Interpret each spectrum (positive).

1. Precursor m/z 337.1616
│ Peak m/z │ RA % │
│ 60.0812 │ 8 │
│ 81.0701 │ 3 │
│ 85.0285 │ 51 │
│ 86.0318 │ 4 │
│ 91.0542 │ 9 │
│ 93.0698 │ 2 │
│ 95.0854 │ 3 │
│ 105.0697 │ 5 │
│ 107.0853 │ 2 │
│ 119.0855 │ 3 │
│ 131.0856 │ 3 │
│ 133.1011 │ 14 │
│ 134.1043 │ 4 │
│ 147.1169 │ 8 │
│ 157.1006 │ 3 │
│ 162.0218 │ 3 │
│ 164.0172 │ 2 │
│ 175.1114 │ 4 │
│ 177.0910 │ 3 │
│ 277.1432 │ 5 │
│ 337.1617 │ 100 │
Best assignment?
Ion C16H26NaO6+, likely [M+Na]+ of C16H26O6; structure open. This ion alone may not settle the call. Estimated probability 0.85. Retention 244 s.
Peak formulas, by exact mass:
- m/z 81.0701 C6H9+
- m/z 85.0285 C4H5O2+
- m/z 91.0542 C7H7+
- m/z 93.0698 C7H9+
- m/z 95.0854 C7H11+
- m/z 105.0697 C8H9+
- m/z 107.0853 C8H11+
- m/z 119.0855 C9H11+
- m/z 131.0856 C10H11+
- m/z 133.1011 C10H13+
- m/z 147.1169 C11H15+
- m/z 157.1006 C12H13+
- m/z 175.1114 C12H15O+
- m/z 177.0910 C11H13O2+
- m/z 277.1432 C16H21O4+
- m/z 337.1617 C16H26NaO6+ precursor

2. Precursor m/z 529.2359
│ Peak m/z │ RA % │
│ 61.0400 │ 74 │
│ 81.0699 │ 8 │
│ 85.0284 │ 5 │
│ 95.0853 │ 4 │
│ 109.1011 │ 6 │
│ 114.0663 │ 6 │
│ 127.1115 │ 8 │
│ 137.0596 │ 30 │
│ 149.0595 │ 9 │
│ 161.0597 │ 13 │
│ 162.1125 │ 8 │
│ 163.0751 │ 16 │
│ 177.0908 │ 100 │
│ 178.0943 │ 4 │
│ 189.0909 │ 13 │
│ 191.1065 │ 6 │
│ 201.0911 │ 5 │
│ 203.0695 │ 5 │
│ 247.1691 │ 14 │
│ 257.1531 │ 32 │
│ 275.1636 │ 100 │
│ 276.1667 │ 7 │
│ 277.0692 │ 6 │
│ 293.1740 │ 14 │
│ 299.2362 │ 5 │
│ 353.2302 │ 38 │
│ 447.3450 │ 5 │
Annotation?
Small ions: 162.1125 C7H16NO3+, 127.1115 C8H15O+, 114.0663 C4H8N3O+, 109.1011 C8H13+, 81.0699 C6H9+. Ranked ion formulas (unconfirmed): C28H37N2O6S+ (score 0.33, explains 94%). Retention 247 s.

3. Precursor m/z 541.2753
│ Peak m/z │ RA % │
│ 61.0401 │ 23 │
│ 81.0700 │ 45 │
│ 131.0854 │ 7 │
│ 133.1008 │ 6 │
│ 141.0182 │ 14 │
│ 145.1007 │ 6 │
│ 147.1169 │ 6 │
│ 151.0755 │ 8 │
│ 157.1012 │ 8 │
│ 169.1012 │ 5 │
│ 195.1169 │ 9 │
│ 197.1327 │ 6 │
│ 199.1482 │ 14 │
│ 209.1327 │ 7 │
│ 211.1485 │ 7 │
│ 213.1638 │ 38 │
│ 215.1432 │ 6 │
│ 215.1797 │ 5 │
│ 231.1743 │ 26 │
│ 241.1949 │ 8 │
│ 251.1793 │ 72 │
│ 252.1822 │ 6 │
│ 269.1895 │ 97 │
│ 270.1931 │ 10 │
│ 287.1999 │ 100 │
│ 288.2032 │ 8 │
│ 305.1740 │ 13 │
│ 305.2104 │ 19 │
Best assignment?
Small ions: 157.1012 C12H13+, 147.1169 C11H15+, 145.1007 C11H13+, 141.0182 C6H5O4+, 133.1008 C10H13+, 131.0854 C10H11+, 81.0700 C6H9+. Ranked ion formulas (unconfirmed): C26H41N2O10+ (score 0.46, explains 100%). Retention 241 s.

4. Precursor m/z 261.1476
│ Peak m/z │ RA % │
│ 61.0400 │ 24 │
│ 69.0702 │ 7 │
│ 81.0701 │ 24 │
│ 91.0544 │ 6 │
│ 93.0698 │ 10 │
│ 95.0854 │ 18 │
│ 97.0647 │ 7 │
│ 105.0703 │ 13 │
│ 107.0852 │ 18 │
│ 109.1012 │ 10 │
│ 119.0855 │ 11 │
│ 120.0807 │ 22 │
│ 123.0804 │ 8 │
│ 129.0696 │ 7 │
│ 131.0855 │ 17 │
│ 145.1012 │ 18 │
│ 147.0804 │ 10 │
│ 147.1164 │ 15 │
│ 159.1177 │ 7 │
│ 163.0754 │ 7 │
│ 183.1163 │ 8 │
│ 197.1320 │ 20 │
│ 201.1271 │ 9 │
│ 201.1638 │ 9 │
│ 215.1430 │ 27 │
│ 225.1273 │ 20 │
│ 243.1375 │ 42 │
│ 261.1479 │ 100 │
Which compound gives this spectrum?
Precursor loses H2O to 243.1375, 2 H2O to 225.1273, CH2O2 to 215.1430, CH2O2 + H2O to 197.1320. Small ions: 147.1164 C11H15+, 145.1012 C11H13+, 131.0855 C10H11+, 129.0696 C10H9+, 123.0804 C8H11O+, 119.0855 C9H11+, 109.1012 C8H13+, 107.0852 C8H11+, 105.0703 C8H9+, 97.0647 C6H9O+, 95.0854 C7H11+, 93.0698 C7H9+, 91.0544 C7H7+, 81.0701 C6H9+, 69.0702 C5H9+. Retention 246 s.

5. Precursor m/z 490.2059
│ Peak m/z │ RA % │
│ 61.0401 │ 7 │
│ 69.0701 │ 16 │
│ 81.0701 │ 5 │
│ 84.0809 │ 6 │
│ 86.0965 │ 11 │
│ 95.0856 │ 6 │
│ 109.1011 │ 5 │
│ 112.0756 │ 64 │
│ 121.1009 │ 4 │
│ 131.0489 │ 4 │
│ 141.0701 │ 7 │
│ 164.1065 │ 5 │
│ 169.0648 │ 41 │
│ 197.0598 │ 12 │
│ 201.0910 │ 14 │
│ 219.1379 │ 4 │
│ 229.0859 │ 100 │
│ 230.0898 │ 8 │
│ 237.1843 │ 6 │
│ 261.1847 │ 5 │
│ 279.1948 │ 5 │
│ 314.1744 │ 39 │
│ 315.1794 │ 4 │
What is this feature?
Ion C25H32NO9+, likely [M+H]+ of C25H31NO9; structure open. Estimated probability 0.87. Retention 243 s.
Peak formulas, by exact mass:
- m/z 69.0701 C5H9+
- m/z 81.0701 C6H9+
- m/z 84.0809 C5H10N+
- m/z 86.0965 C5H12N+
- m/z 95.0856 C7H11+
- m/z 109.1011 C8H13+
- m/z 112.0756 C6H10NO+
- m/z 121.1009 C9H13+
- m/z 131.0489 C9H7O+
- m/z 141.0701 C11H9+
- m/z 164.1065 C10H14NO+
- m/z 169.0648 C12H9O+
- m/z 197.0598 C13H9O2+
- m/z 201.0910 C13H13O2+
- m/z 219.1379 C14H19O2+
- m/z 229.0859 C14H13O3+
- m/z 237.1843 C15H25O2+
- m/z 261.1847 C17H25O2+
- m/z 279.1948 C17H27O3+
- m/z 314.1744 C19H24NO3+
Candidates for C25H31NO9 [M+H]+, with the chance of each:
- COc1cc(C=CC=CC=CC(=O)N2CCCCC2)ccc1OC1OC(C(=O)O)C(O)C(O)C1O (in silico) 15%
- none of these 85%

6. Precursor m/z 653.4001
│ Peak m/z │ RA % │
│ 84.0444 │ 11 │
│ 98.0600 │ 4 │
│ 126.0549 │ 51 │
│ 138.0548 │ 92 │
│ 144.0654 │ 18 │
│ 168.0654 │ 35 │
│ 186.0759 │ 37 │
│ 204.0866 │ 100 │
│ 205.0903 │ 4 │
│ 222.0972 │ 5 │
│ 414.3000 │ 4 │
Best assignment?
Tentatively CC(=O)NC1C(OC2CCC3(C)C(C2)CC(O)C2C3CCC3(C)C(C(C)CCC(=O)NCC(=O)O)CCC23)OC(CO)C(O)C1O or a related isomer (C34H56N2O10, [M+H]+). Estimated probability 0.51. Retention 242 s.
Peak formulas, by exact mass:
- m/z 84.0444 C4H6NO+
- m/z 98.0600 C5H8NO+
- m/z 126.0549 C6H8NO2+
- m/z 138.0548 C7H8NO2+
- m/z 144.0654 C6H10NO3+
- m/z 168.0654 C8H10NO3+
- m/z 186.0759 C8H12NO4+
- m/z 204.0866 C8H14NO5+
- m/z 222.0972 C8H16NO6+
- m/z 414.3000 C26H40NO3+
Candidates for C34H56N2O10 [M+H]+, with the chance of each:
- CC(=O)NC1C(OC2CC3CC(O)CCC3(C)C3CCC4(C)C(C(C)CCC(=O)NCC(=O)O)CCC4C23)OC(CO)C(O)C1O 30%
- CC(=O)NC1C(OC2CCC3(C)C(C2)CC(O)C2C3CCC3(C)C(C(C)CCC(=O)NCC(=O)O)CCC23)OC(CO)C(O)C1O 20%
- none of these 50%

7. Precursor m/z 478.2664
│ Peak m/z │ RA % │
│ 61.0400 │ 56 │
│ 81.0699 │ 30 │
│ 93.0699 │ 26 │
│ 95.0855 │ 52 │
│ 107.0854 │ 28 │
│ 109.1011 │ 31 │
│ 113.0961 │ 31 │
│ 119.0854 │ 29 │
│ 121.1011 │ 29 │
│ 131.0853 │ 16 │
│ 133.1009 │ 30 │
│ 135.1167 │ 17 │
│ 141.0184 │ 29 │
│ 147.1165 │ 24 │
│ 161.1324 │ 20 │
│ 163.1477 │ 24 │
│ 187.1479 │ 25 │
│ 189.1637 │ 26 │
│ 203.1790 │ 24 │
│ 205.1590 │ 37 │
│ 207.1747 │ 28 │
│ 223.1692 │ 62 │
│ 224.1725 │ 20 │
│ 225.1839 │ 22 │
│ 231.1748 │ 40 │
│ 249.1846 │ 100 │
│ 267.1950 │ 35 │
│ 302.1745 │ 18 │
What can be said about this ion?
Small ions: 163.1477 C12H19+, 161.1324 C12H17+, 147.1165 C11H15+, 141.0184 C6H5O4+, 135.1167 C10H15+, 133.1009 C10H13+, 131.0853 C10H11+, 121.1011 C9H13+, 119.0854 C9H11+, 113.0961 C7H13O+, 109.1011 C8H13+, 107.0854 C8H11+, 95.0855 C7H11+, 93.0699 C7H9+, 81.0699 C6H9+. Retention 248 s.

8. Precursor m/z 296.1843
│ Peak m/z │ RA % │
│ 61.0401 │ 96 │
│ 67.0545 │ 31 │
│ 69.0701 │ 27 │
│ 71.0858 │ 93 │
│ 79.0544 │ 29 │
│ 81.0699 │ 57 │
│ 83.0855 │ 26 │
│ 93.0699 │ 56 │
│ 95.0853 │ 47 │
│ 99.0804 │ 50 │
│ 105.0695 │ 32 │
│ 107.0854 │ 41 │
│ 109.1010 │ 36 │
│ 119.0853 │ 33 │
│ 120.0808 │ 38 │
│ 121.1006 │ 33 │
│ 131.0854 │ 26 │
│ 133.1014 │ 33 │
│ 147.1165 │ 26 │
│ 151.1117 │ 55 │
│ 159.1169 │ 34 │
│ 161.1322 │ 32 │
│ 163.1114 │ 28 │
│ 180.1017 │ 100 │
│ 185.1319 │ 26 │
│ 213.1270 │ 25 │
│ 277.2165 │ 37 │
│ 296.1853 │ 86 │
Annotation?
Small ions: 161.1322 C12H17+, 159.1169 C12H15+, 151.1117 C10H15O+, 147.1165 C11H15+, 133.1014 C10H13+, 131.0854 C10H11+, 121.1006 C9H13+, 120.0808 C8H10N+, 119.0853 C9H11+, 109.1010 C8H13+, 107.0854 C8H11+, 105.0695 C8H9+, 99.0804 C6H11O+, 95.0853 C7H11+, 93.0699 C7H9+, 83.0855 C6H11+, 81.0699 C6H9+, 79.0544 C6H7+, 71.0858 C5H11+, 69.0701 C5H9+, 67.0545 C5H7+. Possible markers: 120.0808 (phenylalanine immonium). Retention 241 s.

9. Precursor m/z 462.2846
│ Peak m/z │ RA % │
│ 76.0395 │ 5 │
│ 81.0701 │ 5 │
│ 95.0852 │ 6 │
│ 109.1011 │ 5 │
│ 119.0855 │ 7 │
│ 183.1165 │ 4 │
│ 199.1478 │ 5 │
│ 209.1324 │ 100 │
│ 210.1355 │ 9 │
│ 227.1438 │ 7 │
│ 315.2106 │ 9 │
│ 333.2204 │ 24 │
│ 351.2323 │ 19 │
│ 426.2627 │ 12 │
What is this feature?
Ion C26H40NO6+, likely [M+H]+ of C26H39NO6; structure open. Estimated probability 0.79. Retention 244 s.
Peak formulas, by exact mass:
- m/z 76.0395 C2H6NO2+
- m/z 81.0701 C6H9+
- m/z 95.0852 C7H11+
- m/z 109.1011 C8H13+
- m/z 119.0855 C9H11+
- m/z 183.1165 C14H15+
- m/z 199.1478 C15H19+
- m/z 209.1324 C16H17+
- m/z 227.1438 C16H19O+
- m/z 315.2106 C24H27+
- m/z 333.2204 C24H29O+
- m/z 351.2323 C24H31O2+
- m/z 426.2627 C26H36NO4+
Candidates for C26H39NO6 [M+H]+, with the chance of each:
- CC(CCC(=O)NCC(=O)O)C1CCC2C3C(O)CC4=CC(=O)CCC4(C)C3CC(O)C12C (in silico) 10%
- none of these 90%

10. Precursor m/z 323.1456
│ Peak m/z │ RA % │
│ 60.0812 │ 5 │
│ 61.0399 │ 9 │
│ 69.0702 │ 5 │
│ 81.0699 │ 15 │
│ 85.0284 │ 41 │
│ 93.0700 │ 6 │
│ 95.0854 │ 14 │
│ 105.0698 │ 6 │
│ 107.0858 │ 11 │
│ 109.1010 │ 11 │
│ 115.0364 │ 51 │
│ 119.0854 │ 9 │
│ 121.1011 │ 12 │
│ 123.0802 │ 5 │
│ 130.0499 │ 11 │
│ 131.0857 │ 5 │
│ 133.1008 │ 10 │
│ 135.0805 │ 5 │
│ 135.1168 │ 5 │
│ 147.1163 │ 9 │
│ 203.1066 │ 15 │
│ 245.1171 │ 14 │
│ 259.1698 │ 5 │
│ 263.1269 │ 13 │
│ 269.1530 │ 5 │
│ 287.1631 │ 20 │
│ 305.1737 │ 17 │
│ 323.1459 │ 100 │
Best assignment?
Best ion formula, uncertain: C15H24NaO6+. Estimated probability 0.63. Retention 250 s.
Peak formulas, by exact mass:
- m/z 69.0702 C5H9+
- m/z 81.0699 C6H9+
- m/z 85.0284 C4H5O2+
- m/z 93.0700 C7H9+
- m/z 95.0854 C7H11+
- m/z 105.0698 C8H9+
- m/z 107.0858 C8H11+
- m/z 109.1010 C8H13+
- m/z 115.0364 C3H8NaO3+
- m/z 119.0854 C9H11+
- m/z 121.1011 C9H13+
- m/z 123.0802 C8H11O+
- m/z 131.0857 C10H11+
- m/z 133.1008 C10H13+
- m/z 135.0805 C9H11O+
- m/z 135.1168 C10H15+
- m/z 147.1163 C11H15+
- m/z 203.1066 C13H15O2+
- m/z 245.1171 C15H17O3+
- m/z 263.1269 C15H19O4+
- m/z 323.1459 C15H24NaO6+ precursor

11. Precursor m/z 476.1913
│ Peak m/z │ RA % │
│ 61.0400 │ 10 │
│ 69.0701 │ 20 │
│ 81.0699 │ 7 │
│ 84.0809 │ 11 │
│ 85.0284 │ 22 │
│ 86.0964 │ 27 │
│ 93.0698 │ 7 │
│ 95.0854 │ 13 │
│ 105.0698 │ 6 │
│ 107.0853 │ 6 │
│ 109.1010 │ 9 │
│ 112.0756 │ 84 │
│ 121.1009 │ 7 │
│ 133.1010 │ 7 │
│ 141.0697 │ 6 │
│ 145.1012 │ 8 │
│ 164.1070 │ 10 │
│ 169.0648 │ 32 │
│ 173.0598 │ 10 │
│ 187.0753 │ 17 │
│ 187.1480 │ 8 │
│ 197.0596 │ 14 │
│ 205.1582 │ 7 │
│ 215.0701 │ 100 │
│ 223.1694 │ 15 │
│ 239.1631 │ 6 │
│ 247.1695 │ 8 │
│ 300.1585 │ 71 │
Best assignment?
Ion C24H30NO9+, likely [M+H]+ of C24H29NO9; structure open. Estimated probability 0.81. Retention 241 s.
Peak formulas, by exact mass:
- m/z 69.0701 C5H9+
- m/z 81.0699 C6H9+
- m/z 84.0809 C5H10N+
- m/z 85.0284 C4H5O2+
- m/z 86.0964 C5H12N+
- m/z 93.0698 C7H9+
- m/z 95.0854 C7H11+
- m/z 105.0698 C8H9+
- m/z 107.0853 C8H11+
- m/z 109.1010 C8H13+
- m/z 112.0756 C6H10NO+
- m/z 121.1009 C9H13+
- m/z 133.1010 C10H13+
- m/z 141.0697 C11H9+
- m/z 145.1012 C11H13+
- m/z 164.1070 C10H14NO+
- m/z 169.0648 C12H9O+
- m/z 173.0598 C11H9O2+
- m/z 187.0753 C12H11O2+
- m/z 187.1480 C14H19+
- m/z 197.0596 C13H9O2+
- m/z 205.1582 C14H21O+
- m/z 215.0701 C13H11O3+
- m/z 223.1694 C14H23O2+
- m/z 239.1631 C14H23O3+
- m/z 247.1695 C16H23O2+
- m/z 300.1585 C18H22NO3+

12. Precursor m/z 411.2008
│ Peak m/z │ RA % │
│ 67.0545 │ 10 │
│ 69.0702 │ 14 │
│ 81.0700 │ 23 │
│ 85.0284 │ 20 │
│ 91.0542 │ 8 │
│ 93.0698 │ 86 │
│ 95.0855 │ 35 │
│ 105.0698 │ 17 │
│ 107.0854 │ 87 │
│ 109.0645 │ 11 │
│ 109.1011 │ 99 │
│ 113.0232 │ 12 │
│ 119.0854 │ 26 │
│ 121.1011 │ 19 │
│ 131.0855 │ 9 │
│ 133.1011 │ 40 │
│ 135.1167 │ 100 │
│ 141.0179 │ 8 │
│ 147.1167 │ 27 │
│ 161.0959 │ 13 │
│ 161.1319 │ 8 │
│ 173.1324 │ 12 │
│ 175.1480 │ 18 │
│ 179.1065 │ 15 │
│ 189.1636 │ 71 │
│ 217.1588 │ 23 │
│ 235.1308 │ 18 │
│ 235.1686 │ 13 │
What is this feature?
Best ion formula, uncertain: C21H31O8+. Estimated probability 0.81. Retention 246 s.
Peak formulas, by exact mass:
- m/z 67.0545 C5H7+
- m/z 69.0702 C5H9+
- m/z 81.0700 C6H9+
- m/z 85.0284 C4H5O2+
- m/z 91.0542 C7H7+
- m/z 93.0698 C7H9+
- m/z 95.0855 C7H11+
- m/z 105.0698 C8H9+
- m/z 107.0854 C8H11+
- m/z 109.0645 C7H9O+
- m/z 109.1011 C8H13+
- m/z 113.0232 C5H5O3+
- m/z 119.0854 C9H11+
- m/z 121.1011 C9H13+
- m/z 131.0855 C10H11+
- m/z 133.1011 C10H13+
- m/z 135.1167 C10H15+
- m/z 141.0179 C6H5O4+
- m/z 147.1167 C11H15+
- m/z 161.0959 C11H13O+
- m/z 161.1319 C12H17+
- m/z 173.1324 C13H17+
- m/z 175.1480 C13H19+
- m/z 179.1065 C11H15O2+
- m/z 189.1636 C14H21+
- m/z 217.1588 C15H21O+
- m/z 235.1686 C15H23O2+

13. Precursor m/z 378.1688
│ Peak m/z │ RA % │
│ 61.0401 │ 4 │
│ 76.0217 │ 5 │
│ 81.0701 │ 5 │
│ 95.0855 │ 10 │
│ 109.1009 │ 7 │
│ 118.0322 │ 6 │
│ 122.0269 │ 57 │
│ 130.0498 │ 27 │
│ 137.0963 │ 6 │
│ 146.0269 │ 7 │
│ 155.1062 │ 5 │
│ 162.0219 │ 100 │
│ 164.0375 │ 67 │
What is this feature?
Small ions: 137.0963 C9H13O+, 130.0498 C5H8NO3+, 109.1009 C8H13+, 95.0855 C7H11+, 81.0701 C6H9+. Ranked ion formulas (unconfirmed): C15H28N3O6S+ (score 0.39, explains 95%). Retention 245 s.

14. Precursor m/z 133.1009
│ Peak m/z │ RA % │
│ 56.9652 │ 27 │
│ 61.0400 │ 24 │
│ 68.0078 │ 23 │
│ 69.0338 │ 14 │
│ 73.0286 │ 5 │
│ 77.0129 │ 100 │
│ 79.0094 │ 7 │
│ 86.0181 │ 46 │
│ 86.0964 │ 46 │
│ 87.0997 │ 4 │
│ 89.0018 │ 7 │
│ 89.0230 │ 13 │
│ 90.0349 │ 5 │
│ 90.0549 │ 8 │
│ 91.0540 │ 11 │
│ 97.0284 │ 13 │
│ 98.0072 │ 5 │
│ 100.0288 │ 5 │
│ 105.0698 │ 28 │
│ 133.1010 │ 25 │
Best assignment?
Precursor loses C2H4 to 105.0698, C3H6 to 91.0540. Small ions: 105.0698 C8H9+, 91.0540 C7H7+. Retention 245 s.

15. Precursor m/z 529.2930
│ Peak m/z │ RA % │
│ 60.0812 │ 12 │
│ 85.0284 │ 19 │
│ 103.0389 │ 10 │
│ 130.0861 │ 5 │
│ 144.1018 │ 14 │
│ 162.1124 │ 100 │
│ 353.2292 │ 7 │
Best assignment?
Ranked ion formulas (unconfirmed): C26H45N2O7S+ (score 0.51, explains 100%). Under C26H45N2O7S+: peaks explained: 162.1124 C7H16NO3+, 144.1018 C7H14NO2+, 130.0861 C6H12NO2+, 103.0389 C4H7O3+, 85.0284 C4H5O2+, 60.0812 C3H10N+. Retention 242 s.

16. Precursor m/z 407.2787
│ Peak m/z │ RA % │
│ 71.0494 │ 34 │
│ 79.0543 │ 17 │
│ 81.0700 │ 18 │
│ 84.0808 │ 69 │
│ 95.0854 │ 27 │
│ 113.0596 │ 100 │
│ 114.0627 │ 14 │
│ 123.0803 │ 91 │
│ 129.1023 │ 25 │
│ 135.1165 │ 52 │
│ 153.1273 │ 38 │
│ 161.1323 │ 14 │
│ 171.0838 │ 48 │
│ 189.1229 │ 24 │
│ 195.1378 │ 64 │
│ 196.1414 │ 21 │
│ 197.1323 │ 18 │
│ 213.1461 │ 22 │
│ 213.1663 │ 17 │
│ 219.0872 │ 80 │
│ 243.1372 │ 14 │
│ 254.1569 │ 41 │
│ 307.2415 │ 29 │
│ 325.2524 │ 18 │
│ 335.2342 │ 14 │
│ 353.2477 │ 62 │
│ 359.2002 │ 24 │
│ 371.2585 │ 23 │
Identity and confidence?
Precursor loses 2 H2O to 371.2585, 3 H2O to 353.2477. Small ions: 161.1323 C12H17+, 153.1273 C10H17O+, 135.1165 C10H15+, 129.1023 C6H13N2O+, 123.0803 C8H11O+, 113.0596 C6H9O2+, 95.0854 C7H11+, 84.0808 C5H10N+, 81.0700 C6H9+, 79.0543 C6H7+, 71.0494 C4H7O+. Possible markers: 84.0808 (lysine or pipecolate immonium). Retention 249 s.

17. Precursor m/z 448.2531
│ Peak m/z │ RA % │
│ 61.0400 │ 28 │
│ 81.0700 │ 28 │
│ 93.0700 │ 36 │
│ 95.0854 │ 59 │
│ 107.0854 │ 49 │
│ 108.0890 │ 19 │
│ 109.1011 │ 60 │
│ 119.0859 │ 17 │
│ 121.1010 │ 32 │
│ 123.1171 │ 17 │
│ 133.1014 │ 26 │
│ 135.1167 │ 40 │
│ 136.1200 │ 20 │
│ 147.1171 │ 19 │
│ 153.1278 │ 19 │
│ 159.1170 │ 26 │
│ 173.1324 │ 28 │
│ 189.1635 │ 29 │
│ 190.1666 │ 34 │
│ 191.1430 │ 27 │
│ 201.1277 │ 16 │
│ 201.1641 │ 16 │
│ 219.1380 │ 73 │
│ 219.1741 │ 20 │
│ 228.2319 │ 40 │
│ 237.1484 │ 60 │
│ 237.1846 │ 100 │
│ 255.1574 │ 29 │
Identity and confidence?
Best ion formula, uncertain: C21H38NO9+. A better scan would help confirm this. Estimated probability 0.88. Retention 246 s.
Peak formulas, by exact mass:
- m/z 81.0700 C6H9+
- m/z 93.0700 C7H9+
- m/z 95.0854 C7H11+
- m/z 107.0854 C8H11+
- m/z 109.1011 C8H13+
- m/z 119.0859 C9H11+
- m/z 121.1010 C9H13+
- m/z 123.1171 C9H15+
- m/z 133.1014 C10H13+
- m/z 135.1167 C10H15+
- m/z 147.1171 C11H15+
- m/z 153.1278 C10H17O+
- m/z 159.1170 C12H15+
- m/z 173.1324 C13H17+
- m/z 189.1635 C14H21+
- m/z 191.1430 C13H19O+
- m/z 201.1277 C14H17O+
- m/z 201.1641 C15H21+
- m/z 219.1380 C14H19O2+
- m/z 219.1741 C15H23O+
- m/z 228.2319 C14H30NO+
- m/z 237.1484 C14H21O3+
- m/z 237.1846 C15H25O2+

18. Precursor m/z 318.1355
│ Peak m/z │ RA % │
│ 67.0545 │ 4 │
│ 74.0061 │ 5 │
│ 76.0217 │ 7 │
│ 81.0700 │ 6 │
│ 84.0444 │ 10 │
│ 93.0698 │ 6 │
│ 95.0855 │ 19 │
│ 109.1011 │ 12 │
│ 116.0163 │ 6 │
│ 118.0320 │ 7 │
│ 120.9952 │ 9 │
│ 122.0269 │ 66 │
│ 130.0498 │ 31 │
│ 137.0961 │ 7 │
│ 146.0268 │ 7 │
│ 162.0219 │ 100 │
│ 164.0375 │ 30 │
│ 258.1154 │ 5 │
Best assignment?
Best ion formula, uncertain: C14H24NO5S+. Estimated probability 0.53. Retention 244 s.
Peak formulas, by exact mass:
- m/z 67.0545 C5H7+
- m/z 74.0061 C2H4NS+
- m/z 76.0217 C2H6NS+
- m/z 81.0700 C6H9+
- m/z 84.0444 C4H6NO+
- m/z 93.0698 C7H9+
- m/z 95.0855 C7H11+
- m/z 109.1011 C8H13+
- m/z 116.0163 C4H6NOS+
- m/z 118.0320 C4H8NOS+
- m/z 120.9952 C3H5O3S+
- m/z 122.0269 C3H8NO2S+
- m/z 130.0498 C5H8NO3+
- m/z 137.0961 C9H13O+
- m/z 146.0268 C5H8NO2S+
- m/z 162.0219 C5H8NO3S+
- m/z 164.0375 C5H10NO3S+
- m/z 258.1154 C12H20NO3S+

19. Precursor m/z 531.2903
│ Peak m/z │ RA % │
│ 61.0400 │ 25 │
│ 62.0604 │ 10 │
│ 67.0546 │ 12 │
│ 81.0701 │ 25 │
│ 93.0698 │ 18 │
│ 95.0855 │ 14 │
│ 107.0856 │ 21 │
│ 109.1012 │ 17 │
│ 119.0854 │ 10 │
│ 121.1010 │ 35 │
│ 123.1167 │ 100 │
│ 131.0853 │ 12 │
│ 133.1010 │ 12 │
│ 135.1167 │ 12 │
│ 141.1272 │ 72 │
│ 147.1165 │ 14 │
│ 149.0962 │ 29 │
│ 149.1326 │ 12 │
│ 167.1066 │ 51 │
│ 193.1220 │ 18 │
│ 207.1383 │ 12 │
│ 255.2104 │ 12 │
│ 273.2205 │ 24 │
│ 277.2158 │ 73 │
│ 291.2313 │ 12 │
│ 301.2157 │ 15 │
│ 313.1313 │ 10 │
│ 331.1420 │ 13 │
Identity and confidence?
Ranked ion formulas (unconfirmed): C25H43N2O10+ (score 0.73, explains 97%). Under C25H43N2O10+: fragment formulas: 301.2157 C20H29O2+, 291.2313 C19H31O2+, 277.2158 C18H29O2+, 273.2205 C19H29O+, 255.2104 C19H27+, 207.1383 C13H19O2+, 193.1220 C12H17O2+, 167.1066 C10H15O2+, 149.1326 C11H17+, 149.0962 C10H13O+, 147.1165 C11H15+, 141.1272 C9H17O+, 135.1167 C10H15+, 133.1010 C10H13+, 131.0853 C10H11+, 123.1167 C9H15+, 121.1010 C9H13+, 119.0854 C9H11+, 109.1012 C8H13+, 107.0856 C8H11+, 95.0855 C7H11+, 93.0698 C7H9+, 81.0701 C6H9+, 67.0546 C5H7+, 62.0604 C2H8NO+. Retention 250 s.

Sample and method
Species: Homo sapiens
MS platform: Q Exactive
Clinical group: no diabetes, overweight
Method: C18 RP-UHPLC, positive mode, Q Exactive
Material: urine
Study: IIN - Seed Urine Data
